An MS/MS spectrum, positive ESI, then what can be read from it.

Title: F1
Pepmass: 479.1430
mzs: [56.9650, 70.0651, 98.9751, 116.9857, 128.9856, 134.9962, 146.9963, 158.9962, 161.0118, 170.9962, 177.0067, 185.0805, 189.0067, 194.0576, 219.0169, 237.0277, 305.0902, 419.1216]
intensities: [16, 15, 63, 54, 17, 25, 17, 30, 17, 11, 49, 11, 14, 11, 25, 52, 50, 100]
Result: Precursor loses C2H4O2 to 419.1216. Fragments with one fitting formula: 70.0651 C4H8N+. Formula: undetermined. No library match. CE 27.5.

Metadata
Organism listed for the study: Manihot esculenta
MS platform: Q Exactive
Data set: Reference metabolome of Manihot esculenta, several tissues, redundant spectra removed
